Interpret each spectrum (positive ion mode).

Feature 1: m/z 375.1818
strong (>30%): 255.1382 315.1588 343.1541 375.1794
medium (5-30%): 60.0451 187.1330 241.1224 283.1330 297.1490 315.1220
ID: Ion C21H27O6+, likely [M+H]+ of C21H26O6; structure open. Estimated probability 0.83. Retention time: 8.6 min.
Annotated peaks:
- m/z 375.1794 C21H27O6+ (precursor)
- m/z 343.1541 C20H23O5+ loss of CH4O
- m/z 315.1588 C19H23O4+ loss of C2H4O2
- m/z 315.1220 C18H19O5+ loss of C3H8O
- m/z 297.1490 C19H21O3+ loss of C2H6O3
- m/z 283.1330 C18H19O3+ loss of C3H8O3
- m/z 255.1382 C17H19O2+
- m/z 241.1224 C16H17O2+
- m/z 187.1330 C10H19O3+

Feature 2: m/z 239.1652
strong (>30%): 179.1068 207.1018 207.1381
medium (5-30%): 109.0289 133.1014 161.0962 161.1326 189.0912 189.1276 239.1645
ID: Composition C14H23O3+; not identified further. Estimated probability 0.99. Retention time: 8.8 min.
Annotated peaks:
- m/z 239.1645 C14H23O3+ (precursor)
- m/z 207.1381 C13H19O2+ loss of CH4O
- m/z 189.1276 C13H17O+ loss of CH6O2
- m/z 179.1068 C11H15O2+ loss of C3H8O
- m/z 161.1326 C12H17+ loss of C2H6O3
- m/z 161.0962 C11H13O+ loss of C3H10O2
- m/z 133.1014 C10H13+
- m/z 109.0289 C6H5O2+

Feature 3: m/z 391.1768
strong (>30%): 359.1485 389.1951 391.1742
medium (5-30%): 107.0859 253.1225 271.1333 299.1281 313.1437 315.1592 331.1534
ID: Ion C21H27O7+, likely [M+H]+ of C21H26O7; structure open. Estimated probability 1.00. Retention time: 8.8 min.
Ranked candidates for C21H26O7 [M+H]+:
- Salvinorin B, COC(=O)C1CC(O)C(=O)C2C1(C)CCC1C(=O)OC(c3ccoc3)CC12C, p=49%
- COC1(C2=CC(=O)OC2O)CC2(C)C(C)CC3OC(=O)C4=CCCC2(O1)C43C, p=5%
- COC1C(=O)C=C(C)C2CC3OC(=O)CC4C(C)C(=O)C5(O)OCC34C5C21C, p=4%
- other, p=42%
Annotated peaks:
- m/z 391.1742 C21H27O7+ (precursor)
- m/z 359.1485 C20H23O6+ loss of CH4O
- m/z 331.1534 C19H23O5+ loss of C2H4O2
- m/z 315.1592 C19H23O4+ loss of C2H4O3
- m/z 313.1437 C19H21O4+ loss of C2H6O3
- m/z 299.1281 C18H19O4+ loss of C3H8O3
- m/z 271.1333 C17H19O3+
- m/z 253.1225 C17H17O2+
- m/z 107.0859 C8H11+

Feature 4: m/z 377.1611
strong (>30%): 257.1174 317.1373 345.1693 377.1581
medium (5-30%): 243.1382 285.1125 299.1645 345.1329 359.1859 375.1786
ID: Ion formula probably C20H25O7+. Estimated probability 0.80. Retention time: 8.5 min.
Annotated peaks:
- m/z 377.1581 C20H25O7+ (precursor)
- m/z 345.1329 C19H21O6+ loss of CH4O
- m/z 317.1373 C18H21O5+ loss of C2H4O2
- m/z 299.1645 C19H23O3+ loss of CH2O4
- m/z 285.1125 C17H17O4+ loss of C3H8O3
- m/z 257.1174 C16H17O3+
- m/z 243.1382 C16H19O2+

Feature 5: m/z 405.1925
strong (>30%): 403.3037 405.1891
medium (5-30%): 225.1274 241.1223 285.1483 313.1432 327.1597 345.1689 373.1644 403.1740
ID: Ion C22H29O7+, likely [M+H]+ of C22H28O7; structure open. Estimated probability 0.92. Retention time: 8.7 min.
Ranked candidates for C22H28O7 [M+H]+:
- COC(=O)C1CC(OC)C(=O)C2C1(C)CCC1C(=O)OC(c3ccoc3)CC12C, p=42%
- other, p=58%
Annotated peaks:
- m/z 405.1891 C22H29O7+ (precursor)
- m/z 373.1644 C21H25O6+ loss of CH4O
- m/z 345.1689 C20H25O5+ loss of C2H4O2
- m/z 327.1597 C20H23O4+ loss of C2H6O3
- m/z 313.1432 C19H21O4+ loss of C3H8O3
- m/z 285.1483 C18H21O3+
- m/z 241.1223 C16H17O2+
- m/z 225.1274 C16H17O+

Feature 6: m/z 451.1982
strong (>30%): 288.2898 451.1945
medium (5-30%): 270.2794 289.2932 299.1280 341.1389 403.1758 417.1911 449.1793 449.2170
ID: Ion formula probably C23H31O9+. Retention time: 8.6 min.

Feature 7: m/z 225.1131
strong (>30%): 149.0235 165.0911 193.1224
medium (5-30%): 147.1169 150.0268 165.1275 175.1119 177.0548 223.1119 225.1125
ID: Ion formula probably C12H17O4+. Retention time: 8.7 min.

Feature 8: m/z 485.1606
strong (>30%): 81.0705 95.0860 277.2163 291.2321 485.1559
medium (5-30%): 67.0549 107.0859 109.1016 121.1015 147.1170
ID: Small ions: 147.1170 C11H15+, 121.1015 C9H13+, 109.1016 C8H13+, 107.0859 C8H11+, 95.0860 C7H11+, 81.0705 C6H9+, 67.0549 C5H7+. Retention time: 8.8 min.

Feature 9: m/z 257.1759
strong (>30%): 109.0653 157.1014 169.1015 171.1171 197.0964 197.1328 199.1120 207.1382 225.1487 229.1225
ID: Ion formula probably C14H25O4+. Retention time: 8.5 min.

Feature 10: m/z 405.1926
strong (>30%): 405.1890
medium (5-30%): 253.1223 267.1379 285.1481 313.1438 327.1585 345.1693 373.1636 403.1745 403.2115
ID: Ion C22H29O7+, likely [M+H]+ of C22H28O7; structure open. Estimated probability 0.83. Retention time: 8.8 min.
Annotated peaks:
- m/z 405.1890 C22H29O7+ (precursor)
- m/z 373.1636 C21H25O6+ loss of CH4O
- m/z 345.1693 C20H25O5+ loss of C2H4O2
- m/z 327.1585 C20H23O4+ loss of C2H6O3
- m/z 313.1438 C19H21O4+ loss of C3H8O3
- m/z 285.1481 C18H21O3+
- m/z 267.1379 C18H19O2+
- m/z 253.1223 C17H17O2+

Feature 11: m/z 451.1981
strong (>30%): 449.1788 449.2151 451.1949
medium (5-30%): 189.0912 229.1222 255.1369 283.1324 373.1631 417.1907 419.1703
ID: Ion formula probably C23H31O9+. This scan alone may not settle the call. Estimated probability 0.76. Retention time: 8.8 min.
Annotated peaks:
- m/z 451.1949 C23H31O9+ (precursor)
- m/z 419.1703 C22H27O8+ loss of CH4O
- m/z 373.1631 C21H25O6+ loss of C2H6O3
- m/z 283.1324 C18H19O3+
- m/z 255.1369 C17H19O2+
- m/z 229.1222 C15H17O2+
- m/z 189.0912 C12H13O2+

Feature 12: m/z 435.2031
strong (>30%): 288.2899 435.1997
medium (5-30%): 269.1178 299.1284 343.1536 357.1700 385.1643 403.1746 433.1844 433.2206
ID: Ion formula probably C23H31O8+. Estimated probability 0.83. Retention time: 8.6 min.
Ranked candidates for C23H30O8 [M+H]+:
- C=C1C(=O)C23CC1C(O)C(OC(C)=O)C2C12COC(OC)C1C(C)(C)CCC2OC3=O, p=9%
- COC1OC(c2ccoc2)CC12C(C)C(=O)C(O)C1(COC(C)=O)C2CCCC12CO2, p=3%
- other, p=88%
Annotated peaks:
- m/z 435.1997 C23H31O8+ (precursor)
- m/z 403.1746 C22H27O7+ loss of CH4O
- m/z 385.1643 C22H25O6+ loss of CH6O2
- m/z 357.1700 C21H25O5+ loss of C2H6O3
- m/z 343.1536 C20H23O5+ loss of C3H8O3
- m/z 299.1284 C18H19O4+
- m/z 269.1178 C17H17O3+

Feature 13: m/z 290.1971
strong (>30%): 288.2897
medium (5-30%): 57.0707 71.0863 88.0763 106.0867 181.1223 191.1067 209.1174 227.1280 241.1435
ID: Composition C14H28NO5+; not identified further. Much of the strong signal is not assigned to this ion. Retention time: 8.8 min.

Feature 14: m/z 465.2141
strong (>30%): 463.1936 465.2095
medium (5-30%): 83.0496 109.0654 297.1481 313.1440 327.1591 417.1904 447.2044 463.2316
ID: Neutral losses: H2O to 447.2044. Small ions: 109.0654 C7H9O+, 83.0496 C5H7O+. Retention time: 8.6 min.

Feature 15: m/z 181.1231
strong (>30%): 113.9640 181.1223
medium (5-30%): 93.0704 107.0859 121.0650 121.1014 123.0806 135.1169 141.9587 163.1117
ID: Ion C11H17O2+, likely [M+H]+ of C11H16O2; structure open. Estimated probability 0.77. Retention time: 8.7 min.
Annotated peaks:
- m/z 181.1223 C11H17O2+ (precursor)
- m/z 163.1117 C11H15O+ loss of H2O
- m/z 135.1169 C10H15+ loss of CH2O2
- m/z 123.0806 C8H11O+ loss of C3H6O
- m/z 121.1014 C9H13+ loss of C2H4O2
- m/z 121.0650 C8H9O+ loss of C3H8O
- m/z 107.0859 C8H11+ loss of C3H6O2
- m/z 93.0704 C7H9+ loss of C4H8O2

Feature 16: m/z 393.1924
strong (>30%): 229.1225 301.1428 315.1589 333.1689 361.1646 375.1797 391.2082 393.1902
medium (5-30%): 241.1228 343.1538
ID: Ion formula probably C21H29O7+. Estimated probability 0.85. Retention time: 8.6 min.
Annotated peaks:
- m/z 393.1902 C21H29O7+ (precursor)
- m/z 375.1797 C21H27O6+ loss of H2O
- m/z 361.1646 C20H25O6+ loss of CH4O
- m/z 343.1538 C20H23O5+ loss of CH6O2
- m/z 333.1689 C19H25O5+ loss of C2H4O2
- m/z 315.1589 C19H23O4+ loss of C2H6O3
- m/z 301.1428 C18H21O4+ loss of C3H8O3
- m/z 241.1228 C16H17O2+
- m/z 229.1225 C15H17O2+

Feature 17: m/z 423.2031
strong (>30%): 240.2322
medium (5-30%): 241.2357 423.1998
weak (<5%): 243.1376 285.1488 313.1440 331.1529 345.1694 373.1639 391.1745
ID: Ion C22H31O8+, likely [M+H]+ of C22H30O8; structure open. Much of the strong signal is not assigned to this ion. Retention time: 8.8 min.

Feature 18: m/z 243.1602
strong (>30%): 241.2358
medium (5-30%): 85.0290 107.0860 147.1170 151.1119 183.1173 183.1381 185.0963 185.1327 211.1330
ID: Ion formula probably C13H23O4+. Much of the strong signal is not assigned to this ion. Retention time: 8.8 min.

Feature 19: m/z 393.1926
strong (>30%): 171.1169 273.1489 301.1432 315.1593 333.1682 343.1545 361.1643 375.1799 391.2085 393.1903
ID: Ion C21H29O7+, likely [M+H]+ of C21H28O7; structure open. Estimated probability 0.89. Retention time: 8.5 min.
Annotated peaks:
- m/z 393.1903 C21H29O7+ (precursor)
- m/z 375.1799 C21H27O6+ loss of H2O
- m/z 361.1643 C20H25O6+ loss of CH4O
- m/z 343.1545 C20H23O5+ loss of CH6O2
- m/z 315.1593 C19H23O4+ loss of C2H6O3
- m/z 301.1432 C18H21O4+ loss of C3H8O3
- m/z 273.1489 C17H21O3+
- m/z 171.1169 C13H15+

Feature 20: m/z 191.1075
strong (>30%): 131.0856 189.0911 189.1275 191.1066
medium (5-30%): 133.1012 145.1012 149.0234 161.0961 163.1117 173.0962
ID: Composition C12H15O2+; not identified further. Estimated probability 1.00. Retention time: 8.5 min.
Annotated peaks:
- m/z 191.1066 C12H15O2+ (precursor)
- m/z 173.0962 C12H13O+ loss of H2O
- m/z 163.1117 C11H15O+ loss of CO
- m/z 161.0961 C11H13O+ loss of CH2O
- m/z 145.1012 C11H13+ loss of CH2O2
- m/z 133.1012 C10H13+ loss of C2H2O2
- m/z 131.0856 C10H11+ loss of C2H4O2

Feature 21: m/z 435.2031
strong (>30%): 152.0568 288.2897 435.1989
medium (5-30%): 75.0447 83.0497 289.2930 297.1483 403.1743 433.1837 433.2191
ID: Small ions: 83.0497 C5H7O+, 75.0447 C3H7O2+. Retention time: 8.7 min.

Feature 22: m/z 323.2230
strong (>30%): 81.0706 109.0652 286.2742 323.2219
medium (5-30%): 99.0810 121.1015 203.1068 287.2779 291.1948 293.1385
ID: Composition C19H31O4+; not identified further. Estimated probability 1.00. Retention time: 8.8 min.
Annotated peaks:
- m/z 323.2219 C19H31O4+ (precursor)
- m/z 291.1948 C18H27O3+ loss of CH4O
- m/z 121.1015 C9H13+
- m/z 109.0652 C7H9O+
- m/z 99.0810 C6H11O+
- m/z 81.0706 C6H9+

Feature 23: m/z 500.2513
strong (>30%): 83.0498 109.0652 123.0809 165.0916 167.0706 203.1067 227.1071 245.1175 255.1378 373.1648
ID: Ion formula probably C24H38NO10+. Estimated probability 0.57. Retention time: 8.5 min.
Annotated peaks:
- m/z 373.1648 C21H25O6+
- m/z 255.1378 C17H19O2+
- m/z 245.1175 C15H17O3+
- m/z 227.1071 C15H15O2+
- m/z 203.1067 C13H15O2+
- m/z 167.0706 C9H11O3+
- m/z 165.0916 C10H13O2+
- m/z 123.0809 C8H11O+
- m/z 109.0652 C7H9O+
- m/z 83.0498 C5H7O+

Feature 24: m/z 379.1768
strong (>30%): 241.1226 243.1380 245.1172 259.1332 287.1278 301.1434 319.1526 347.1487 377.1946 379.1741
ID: Ion formula probably C20H27O7+. Estimated probability 0.80. Retention time: 8.6 min.
Annotated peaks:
- m/z 379.1741 C20H27O7+ (precursor)
- m/z 347.1487 C19H23O6+ loss of CH4O
- m/z 301.1434 C18H21O4+ loss of C2H6O3
- m/z 287.1278 C17H19O4+ loss of C3H8O3
- m/z 259.1332 C16H19O3+
- m/z 245.1172 C15H17O3+
- m/z 243.1380 C16H19O2+
- m/z 241.1226 C16H17O2+

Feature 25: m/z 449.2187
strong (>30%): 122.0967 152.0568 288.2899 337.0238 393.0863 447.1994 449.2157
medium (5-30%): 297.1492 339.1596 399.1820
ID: Ion formula probably C24H33O8+. Estimated probability 0.57. Retention time: 8.7 min.
Annotated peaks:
- m/z 449.2157 C24H33O8+ (precursor)
- m/z 399.1820 C23H27O6+ loss of CH6O2
- m/z 339.1596 C21H23O4+
- m/z 297.1492 C19H21O3+

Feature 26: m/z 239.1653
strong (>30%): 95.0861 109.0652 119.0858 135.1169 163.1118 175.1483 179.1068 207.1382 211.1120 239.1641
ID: Ion C14H23O3+, likely [M+H]+ of C14H22O3; structure open. This scan alone may not settle the call. Estimated probability 0.80. Retention time: 8.5 min.
Annotated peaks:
- m/z 239.1641 C14H23O3+ (precursor)
- m/z 207.1382 C13H19O2+ loss of CH4O
- m/z 179.1068 C11H15O2+ loss of C3H8O
- m/z 175.1483 C13H19+ loss of CH2O2 + H2O
- m/z 163.1118 C11H15O+ loss of C3H8O2
- m/z 135.1169 C10H15+
- m/z 119.0858 C9H11+
- m/z 109.0652 C7H9O+
- m/z 95.0861 C7H11+

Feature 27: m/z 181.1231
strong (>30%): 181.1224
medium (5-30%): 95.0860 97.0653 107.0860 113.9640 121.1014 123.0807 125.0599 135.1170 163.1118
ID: Likely Dihydroactinidiolide, CC1(C)CCCC2(C)OC(=O)C=C12 or a close isomer (C11H16O2, [M+H]+). Class: Benzofurans. Estimated probability 0.73. Retention time: 8.5 min.
Ranked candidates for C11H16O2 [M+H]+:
- Dihydroactinidiolide, CC1(C)CCCC2(C)OC(=O)C=C12, p=32%
- other, p=68%
Annotated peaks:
- m/z 181.1224 C11H17O2+ (precursor)
- m/z 163.1118 C11H15O+ loss of H2O
- m/z 135.1170 C10H15+ loss of CH2O2
- m/z 125.0599 C7H9O2+ loss of C4H8
- m/z 123.0807 C8H11O+ loss of C3H6O
- m/z 121.1014 C9H13+ loss of C2H4O2
- m/z 107.0860 C8H11+ loss of C3H6O2
- m/z 97.0653 C6H9O+ loss of C5H8O
- m/z 95.0860 C7H11+ loss of C4H6O2

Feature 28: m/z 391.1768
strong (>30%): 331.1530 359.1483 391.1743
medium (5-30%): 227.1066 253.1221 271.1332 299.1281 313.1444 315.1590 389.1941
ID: Ion C21H27O7+, likely [M+H]+ of C21H26O7; structure open. Estimated probability 0.83. Retention time: 8.5 min.
Annotated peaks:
- m/z 391.1743 C21H27O7+ (precursor)
- m/z 359.1483 C20H23O6+ loss of CH4O
- m/z 331.1530 C19H23O5+ loss of C2H4O2
- m/z 315.1590 C19H23O4+ loss of C2H4O3
- m/z 313.1444 C19H21O4+ loss of C2H6O3
- m/z 299.1281 C18H19O4+ loss of C3H8O3
- m/z 271.1332 C17H19O3+
- m/z 253.1221 C17H17O2+
- m/z 227.1066 C15H15O2+

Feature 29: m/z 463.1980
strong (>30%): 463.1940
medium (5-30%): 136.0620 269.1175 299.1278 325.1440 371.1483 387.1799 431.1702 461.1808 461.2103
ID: Ion formula probably C24H31O9+. Estimated probability 0.88. Retention time: 8.5 min.
Annotated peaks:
- m/z 463.1940 C24H31O9+ (precursor)
- m/z 431.1702 C23H27O8+ loss of CH4O
- m/z 387.1799 C22H27O6+ loss of C2H4O3
- m/z 371.1483 C21H23O6+ loss of C3H8O3
- m/z 325.1440 C20H21O4+
- m/z 299.1278 C18H19O4+
- m/z 269.1175 C17H17O3+

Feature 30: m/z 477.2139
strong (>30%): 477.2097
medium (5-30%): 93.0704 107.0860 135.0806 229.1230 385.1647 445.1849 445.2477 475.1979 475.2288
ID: Ion formula probably C25H33O9+. Estimated probability 0.88. Retention time: 8.8 min.
Annotated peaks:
- m/z 477.2097 C25H33O9+ (precursor)
- m/z 445.1849 C24H29O8+ loss of CH4O
- m/z 385.1647 C22H25O6+ loss of C3H8O3
- m/z 229.1230 C15H17O2+
- m/z 135.0806 C9H11O+
- m/z 107.0860 C8H11+
- m/z 93.0704 C7H9+

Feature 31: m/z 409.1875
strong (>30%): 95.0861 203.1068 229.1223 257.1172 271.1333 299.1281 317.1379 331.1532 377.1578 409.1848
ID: Ion C21H29O8+, likely [M+H]+ of C21H28O8; structure open. Estimated probability 0.82. Retention time: 8.6 min.
Annotated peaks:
- m/z 409.1848 C21H29O8+ (precursor)
- m/z 331.1532 C19H23O5+ loss of C2H6O3
- m/z 317.1379 C18H21O5+ loss of C3H8O3
- m/z 299.1281 C18H19O4+
- m/z 271.1333 C17H19O3+
- m/z 257.1172 C16H17O3+
- m/z 229.1223 C15H17O2+
- m/z 203.1068 C13H15O2+
- m/z 95.0861 C7H11+

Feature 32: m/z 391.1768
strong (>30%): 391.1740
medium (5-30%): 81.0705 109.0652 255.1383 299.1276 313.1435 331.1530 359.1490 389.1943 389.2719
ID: Ion C21H27O7+, likely [M+H]+ of C21H26O7; structure open. Estimated probability 0.84. Retention time: 8.6 min.
Annotated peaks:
- m/z 391.1740 C21H27O7+ (precursor)
- m/z 359.1490 C20H23O6+ loss of CH4O
- m/z 331.1530 C19H23O5+ loss of C2H4O2
- m/z 313.1435 C19H21O4+ loss of C2H6O3
- m/z 299.1276 C18H19O4+ loss of C3H8O3
- m/z 255.1383 C17H19O2+
- m/z 109.0652 C7H9O+
- m/z 81.0705 C6H9+

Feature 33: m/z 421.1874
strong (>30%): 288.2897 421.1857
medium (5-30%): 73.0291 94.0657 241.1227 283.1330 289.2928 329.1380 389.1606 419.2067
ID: Ion C22H29O8+, likely [M+H]+ of C22H28O8; structure open. Estimated probability 0.71. Retention time: 8.5 min.
Annotated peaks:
- m/z 421.1857 C22H29O8+ (precursor)
- m/z 389.1606 C21H25O7+ loss of CH4O
- m/z 329.1380 C19H21O5+ loss of C3H8O3
- m/z 283.1330 C18H19O3+
- m/z 241.1227 C16H17O2+
- m/z 73.0291 C3H5O2+

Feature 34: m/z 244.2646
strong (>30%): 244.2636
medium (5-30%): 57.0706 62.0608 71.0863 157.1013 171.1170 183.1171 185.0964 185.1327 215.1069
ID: Ion C15H34NO+, likely [M+H]+ of C15H33NO; structure open. Retention time: 8.9 min.

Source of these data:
Listed for the study as a whole: Synechococcus, environmental samples
Instrument: Q Exactive HF-X
Study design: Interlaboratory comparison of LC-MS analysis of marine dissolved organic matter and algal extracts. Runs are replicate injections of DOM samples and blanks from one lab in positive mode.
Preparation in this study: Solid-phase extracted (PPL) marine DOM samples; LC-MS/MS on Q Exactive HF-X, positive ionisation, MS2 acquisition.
Method: positive mode, MS2, Q Exactive HF-X
Dataset: DOM Interlab-LCMS 2021 - lab 18
Tags: DOM, Interlab LCMS
